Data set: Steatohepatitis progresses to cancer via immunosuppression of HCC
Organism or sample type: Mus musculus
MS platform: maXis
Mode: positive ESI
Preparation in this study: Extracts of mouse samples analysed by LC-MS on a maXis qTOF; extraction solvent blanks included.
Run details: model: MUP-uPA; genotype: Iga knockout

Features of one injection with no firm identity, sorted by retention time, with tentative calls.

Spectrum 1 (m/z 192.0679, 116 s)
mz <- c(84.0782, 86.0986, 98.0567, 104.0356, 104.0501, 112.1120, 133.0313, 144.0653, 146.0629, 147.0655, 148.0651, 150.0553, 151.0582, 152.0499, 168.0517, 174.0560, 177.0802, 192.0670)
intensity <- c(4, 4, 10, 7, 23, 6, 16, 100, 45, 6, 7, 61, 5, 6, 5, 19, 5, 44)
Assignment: [M+H]+ of C7H13NO3S, probably N-acetyl-dl-methionine, CSCCC(NC(C)=O)C(=O)O. Likely class: Carboxylic acids and derivatives. A better scan would help confirm this. (p = 0.85).
Candidates for C7H13NO3S [M+H]+, with the chance of each: N-acetyl-dl-methionine, CSCCC(NC(C)=O)C(=O)O, p=0.85; something else, p=0.15
Annotated peaks: 192.0670 C7H14NO3S+ (precursor); 146.0629 C6H12NOS+ (loss of CH2O2); 144.0653 C6H10NO3+ (loss of CH4S); 133.0313 C5H9O2S+ (piece *C(CCSC)C(=O)O); 112.1120 C7H14N+ (loss of SO3); 104.0501 C7H6N+ (loss of H8O3S)

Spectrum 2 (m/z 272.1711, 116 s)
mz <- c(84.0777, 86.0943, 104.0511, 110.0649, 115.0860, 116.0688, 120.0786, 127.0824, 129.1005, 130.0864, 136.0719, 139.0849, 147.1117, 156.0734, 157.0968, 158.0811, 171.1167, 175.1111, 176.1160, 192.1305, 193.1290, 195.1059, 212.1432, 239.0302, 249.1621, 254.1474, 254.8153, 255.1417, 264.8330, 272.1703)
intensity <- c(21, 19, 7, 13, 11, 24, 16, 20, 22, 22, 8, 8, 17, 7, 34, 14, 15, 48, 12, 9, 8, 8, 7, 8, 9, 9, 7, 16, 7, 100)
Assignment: By mass alone: 147.1117 C6H15N2O2+, 115.0860 C5H11N2O+.

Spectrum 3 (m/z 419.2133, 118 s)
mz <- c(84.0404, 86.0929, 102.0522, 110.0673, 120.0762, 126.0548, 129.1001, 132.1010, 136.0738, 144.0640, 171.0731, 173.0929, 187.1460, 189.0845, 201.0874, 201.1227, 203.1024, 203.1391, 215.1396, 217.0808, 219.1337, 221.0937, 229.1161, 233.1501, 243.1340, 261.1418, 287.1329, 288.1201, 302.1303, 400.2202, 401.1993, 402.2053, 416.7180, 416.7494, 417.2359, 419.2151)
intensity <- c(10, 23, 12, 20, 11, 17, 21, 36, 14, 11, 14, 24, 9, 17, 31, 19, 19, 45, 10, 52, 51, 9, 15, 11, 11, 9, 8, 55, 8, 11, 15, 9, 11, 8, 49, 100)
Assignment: Losses from the precursor: H2O to 401.1993. By mass alone: 126.0548 C6H8NO2+.

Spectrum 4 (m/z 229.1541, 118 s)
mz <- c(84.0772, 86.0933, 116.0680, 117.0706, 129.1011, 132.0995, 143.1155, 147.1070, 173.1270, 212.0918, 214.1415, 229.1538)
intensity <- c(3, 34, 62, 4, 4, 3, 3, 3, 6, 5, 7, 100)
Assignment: The ion is C11H21N2O3+. A better scan would help confirm this.

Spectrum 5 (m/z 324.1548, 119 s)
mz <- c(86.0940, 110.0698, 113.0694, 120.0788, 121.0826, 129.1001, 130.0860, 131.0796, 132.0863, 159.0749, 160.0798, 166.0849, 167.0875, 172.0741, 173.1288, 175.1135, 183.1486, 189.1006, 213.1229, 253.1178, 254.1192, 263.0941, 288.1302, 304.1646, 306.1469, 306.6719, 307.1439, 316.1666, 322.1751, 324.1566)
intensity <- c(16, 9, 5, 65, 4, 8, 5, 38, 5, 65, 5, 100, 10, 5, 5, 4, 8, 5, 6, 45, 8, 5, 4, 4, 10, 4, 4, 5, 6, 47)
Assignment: C15H22N3O5+; most likely C15H21N3O5 as [M+H]+. No structure assigned. A better scan would help confirm this. (p = 0.92).
Candidates for C15H21N3O5 [M+H]+, with the chance of each: Ala-Ser-Phe, CC(N)C(=O)NC(CO)C(=O)NC(Cc1ccccc1)C(=O)O, p=0.44; something else, p=0.56
Annotated peaks: 324.1566 C15H22N3O5+ (precursor); 253.1178 C12H17N2O4+ (loss of C3H5NO); 213.1229 C10H17N2O3+; 189.1006 C11H13N2O+; 183.1486 C10H19N2O+; 173.1288 C8H17N2O2+; 172.0741 C11H10NO+; 166.0849 C9H12NO2+; 159.0749 C6H11N2O3+; 130.0860 C6H12NO2+; 113.0694 C5H9N2O+; 110.0698 C5H8N3+

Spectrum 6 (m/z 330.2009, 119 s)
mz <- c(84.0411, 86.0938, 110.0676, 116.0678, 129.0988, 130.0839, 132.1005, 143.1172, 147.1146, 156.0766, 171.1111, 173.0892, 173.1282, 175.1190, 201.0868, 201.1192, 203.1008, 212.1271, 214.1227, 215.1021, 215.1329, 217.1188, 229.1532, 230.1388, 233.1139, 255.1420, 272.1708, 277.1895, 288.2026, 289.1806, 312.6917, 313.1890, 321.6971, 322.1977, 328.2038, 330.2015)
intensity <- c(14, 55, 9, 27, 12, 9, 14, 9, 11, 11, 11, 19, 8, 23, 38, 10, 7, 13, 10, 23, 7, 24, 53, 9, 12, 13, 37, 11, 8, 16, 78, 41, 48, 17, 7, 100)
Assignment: Ion formula probably C15H28N3O5+. A better scan would help confirm this.

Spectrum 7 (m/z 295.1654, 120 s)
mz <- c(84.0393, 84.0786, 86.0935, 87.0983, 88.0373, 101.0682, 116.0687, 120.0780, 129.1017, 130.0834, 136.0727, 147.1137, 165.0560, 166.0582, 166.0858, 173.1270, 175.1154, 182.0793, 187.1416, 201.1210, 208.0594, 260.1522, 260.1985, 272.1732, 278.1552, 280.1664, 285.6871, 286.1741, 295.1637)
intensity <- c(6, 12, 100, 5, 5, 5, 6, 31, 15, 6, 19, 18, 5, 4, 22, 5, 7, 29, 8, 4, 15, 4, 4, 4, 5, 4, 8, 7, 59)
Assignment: C15H23N2O4+; most likely C15H22N2O4 as [M+H]+. No structure assigned. A better scan would help confirm this. (p = 0.89).
Annotated peaks: 295.1637 C15H23N2O4+ (precursor); 208.0594 C10H10NO4+ (loss of C5H13N); 201.1210 C9H17N2O3+ (loss of C6H6O); 182.0793 C9H12NO3+; 173.1270 C8H17N2O2+; 166.0858 C9H12NO2+; 129.1017 C6H13N2O+

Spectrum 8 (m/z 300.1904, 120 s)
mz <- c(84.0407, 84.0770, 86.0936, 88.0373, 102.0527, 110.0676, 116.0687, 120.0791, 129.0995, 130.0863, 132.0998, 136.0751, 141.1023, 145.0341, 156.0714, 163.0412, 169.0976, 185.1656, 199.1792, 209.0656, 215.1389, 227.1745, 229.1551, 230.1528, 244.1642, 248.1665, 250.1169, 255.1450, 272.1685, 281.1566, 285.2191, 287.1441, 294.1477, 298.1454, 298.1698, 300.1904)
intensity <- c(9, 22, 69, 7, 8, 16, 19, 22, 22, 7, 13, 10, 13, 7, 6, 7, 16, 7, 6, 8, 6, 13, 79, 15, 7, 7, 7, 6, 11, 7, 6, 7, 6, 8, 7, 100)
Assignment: Ion formula probably C14H26N3O4+. A better scan would help confirm this.

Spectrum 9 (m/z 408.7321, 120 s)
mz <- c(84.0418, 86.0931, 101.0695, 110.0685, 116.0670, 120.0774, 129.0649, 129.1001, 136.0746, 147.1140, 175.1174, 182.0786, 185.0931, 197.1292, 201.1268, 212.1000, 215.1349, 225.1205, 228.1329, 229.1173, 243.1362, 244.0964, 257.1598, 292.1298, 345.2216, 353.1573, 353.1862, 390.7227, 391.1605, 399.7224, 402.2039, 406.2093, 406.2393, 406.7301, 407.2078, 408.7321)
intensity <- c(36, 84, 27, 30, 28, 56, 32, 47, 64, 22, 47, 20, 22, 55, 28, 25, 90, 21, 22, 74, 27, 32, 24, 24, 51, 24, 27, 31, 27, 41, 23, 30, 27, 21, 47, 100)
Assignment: By mass alone: 129.0649 C5H9N2O2+, 101.0695 C4H9N2O+.

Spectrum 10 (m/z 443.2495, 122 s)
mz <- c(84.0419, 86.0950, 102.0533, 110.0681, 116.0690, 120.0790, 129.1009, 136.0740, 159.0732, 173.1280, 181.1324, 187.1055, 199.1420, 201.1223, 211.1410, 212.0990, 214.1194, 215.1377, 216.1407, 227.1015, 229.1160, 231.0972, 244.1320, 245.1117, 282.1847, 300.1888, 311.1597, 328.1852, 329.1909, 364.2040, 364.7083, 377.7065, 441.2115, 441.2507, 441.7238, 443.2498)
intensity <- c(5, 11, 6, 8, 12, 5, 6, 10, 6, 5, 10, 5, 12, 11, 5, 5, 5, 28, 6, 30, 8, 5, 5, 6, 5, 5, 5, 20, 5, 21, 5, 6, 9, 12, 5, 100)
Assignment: Ion formula probably C20H35N4O7+. (p = 0.56).
Annotated peaks: 443.2498 C20H35N4O7+ (precursor); 364.2040 C15H30N3O7+ (loss of C5H5N); 328.1852 C15H26N3O5+; 311.1597 C15H23N2O5+; 300.1888 C14H26N3O4+; 282.1847 C19H24NO+; 245.1117 C10H17N2O5+; 231.0972 C9H15N2O5+; 229.1160 C10H17N2O4+; 227.1015 C10H15N2O4+; 215.1377 C10H19N2O3+; 201.1223 C9H17N2O3+; 199.1420 C10H19N2O2+; 187.1055 C8H15N2O3+; 181.1324 C10H17N2O+; 173.1280 C8H17N2O2+; 129.1009 C6H13N2O+; 86.0950 C5H12N+

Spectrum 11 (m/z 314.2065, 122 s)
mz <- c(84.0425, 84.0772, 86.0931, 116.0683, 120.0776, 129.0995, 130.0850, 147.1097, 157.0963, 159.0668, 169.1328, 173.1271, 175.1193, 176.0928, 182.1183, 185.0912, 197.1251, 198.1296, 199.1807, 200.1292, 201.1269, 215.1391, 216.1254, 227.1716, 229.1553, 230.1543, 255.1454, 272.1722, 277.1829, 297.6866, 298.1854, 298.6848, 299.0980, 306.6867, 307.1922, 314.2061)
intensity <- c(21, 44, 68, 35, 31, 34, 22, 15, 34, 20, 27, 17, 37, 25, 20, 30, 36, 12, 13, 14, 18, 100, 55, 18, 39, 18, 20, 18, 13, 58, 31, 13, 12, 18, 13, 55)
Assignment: Ion formula probably C15H28N3O4+. A better scan would help confirm this. (p = 0.82).
Annotated peaks: 314.2061 C15H28N3O4+ (precursor); 298.1854 C15H26N2O4+•; 255.1454 C13H21NO4+•; 229.1553 C14H19N3+•; 216.1254 C13H16N2O+•; 215.1391 C10H19N2O3+ (loss of C5H9NO); 201.1269 C14H17O+; 200.1292 C13H16N2+•; 199.1807 C11H23N2O+; 185.0912 C8H13N2O3+; 173.1271 C8H17N2O2+; 169.1328 C9H17N2O+; 159.0668 C10H9NO+•; 157.0963 C7H13N2O2+; 130.0850 C6H12NO2+

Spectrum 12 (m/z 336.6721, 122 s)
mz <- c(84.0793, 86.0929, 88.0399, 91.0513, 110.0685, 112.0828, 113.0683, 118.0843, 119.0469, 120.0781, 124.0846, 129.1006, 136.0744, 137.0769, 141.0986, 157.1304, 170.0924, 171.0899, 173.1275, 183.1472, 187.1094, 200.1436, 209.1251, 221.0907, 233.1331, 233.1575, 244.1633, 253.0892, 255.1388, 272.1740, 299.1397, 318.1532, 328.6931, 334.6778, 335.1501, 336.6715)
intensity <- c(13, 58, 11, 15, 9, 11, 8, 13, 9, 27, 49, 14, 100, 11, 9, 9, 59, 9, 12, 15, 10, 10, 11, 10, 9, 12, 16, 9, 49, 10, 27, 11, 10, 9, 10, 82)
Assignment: By mass alone: 88.0399 C3H6NO2+, 84.0793 C5H10N+.

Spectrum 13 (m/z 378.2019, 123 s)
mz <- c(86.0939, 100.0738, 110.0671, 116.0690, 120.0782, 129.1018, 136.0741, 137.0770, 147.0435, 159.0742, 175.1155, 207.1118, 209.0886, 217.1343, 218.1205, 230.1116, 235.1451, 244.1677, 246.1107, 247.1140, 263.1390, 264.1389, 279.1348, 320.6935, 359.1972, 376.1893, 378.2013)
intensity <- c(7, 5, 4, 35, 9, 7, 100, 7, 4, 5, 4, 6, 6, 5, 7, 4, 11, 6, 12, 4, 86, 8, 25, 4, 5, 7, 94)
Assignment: [M+H]+ of C19H27N3O5; a weak lead is Val-Tyr-Pro, CC(C)C(N)C(=O)NC(Cc1ccc(O)cc1)C(=O)N1CCCC1C(=O)O or something close to it. (p = 0.52).
Candidates for C19H27N3O5 [M+H]+, with the chance of each: Val-Tyr-Pro, CC(C)C(N)C(=O)NC(Cc1ccc(O)cc1)C(=O)N1CCCC1C(=O)O, p=0.13; NCCCCC(=O)NC(Cc1ccc(O)cc1)C(=O)N1CCCC1C(=O)O (in silico), p=0.11; Tyr-Val-Pro, CC(C)C(NC(=O)C(N)Cc1ccc(O)cc1)C(=O)N1CCCC1C(=O)O, p=0.07; something else, p=0.69
Annotated peaks: 378.2013 C19H28N3O5+ (precursor); 279.1348 C17H17N3O+•; 263.1390 C14H19N2O3+; 246.1107 C14H16NO3+; 244.1677 C16H22NO+; 230.1116 C9H16N3O4+; 207.1118 C11H15N2O2+; 147.0435 C9H7O2+; 136.0741 C8H10NO+; 129.1018 C6H13N2O+; 116.0690 C5H10NO2+

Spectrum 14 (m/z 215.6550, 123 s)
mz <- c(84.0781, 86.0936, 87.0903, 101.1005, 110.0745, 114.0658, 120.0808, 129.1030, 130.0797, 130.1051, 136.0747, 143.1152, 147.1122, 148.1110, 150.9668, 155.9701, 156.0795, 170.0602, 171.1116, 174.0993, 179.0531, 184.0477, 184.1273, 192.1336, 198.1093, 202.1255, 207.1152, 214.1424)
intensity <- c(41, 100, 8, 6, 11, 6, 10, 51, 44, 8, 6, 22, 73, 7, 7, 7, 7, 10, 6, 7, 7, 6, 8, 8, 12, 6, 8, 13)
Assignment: No annotation.

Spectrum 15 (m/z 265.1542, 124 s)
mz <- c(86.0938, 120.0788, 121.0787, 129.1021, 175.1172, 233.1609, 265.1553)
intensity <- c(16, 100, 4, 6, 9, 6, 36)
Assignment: The ion is C14H21N2O3+. A better scan would help confirm this.

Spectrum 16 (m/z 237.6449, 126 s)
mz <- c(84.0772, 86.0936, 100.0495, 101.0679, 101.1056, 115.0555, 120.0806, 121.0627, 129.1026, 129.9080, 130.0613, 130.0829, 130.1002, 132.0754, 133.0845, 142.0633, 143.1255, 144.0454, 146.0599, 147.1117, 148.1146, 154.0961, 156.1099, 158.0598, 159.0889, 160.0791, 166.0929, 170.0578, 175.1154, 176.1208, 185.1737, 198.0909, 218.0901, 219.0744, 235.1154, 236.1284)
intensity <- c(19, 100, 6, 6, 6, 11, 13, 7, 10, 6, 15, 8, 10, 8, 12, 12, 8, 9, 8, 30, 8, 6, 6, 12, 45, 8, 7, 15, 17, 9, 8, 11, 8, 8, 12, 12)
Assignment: No annotation.
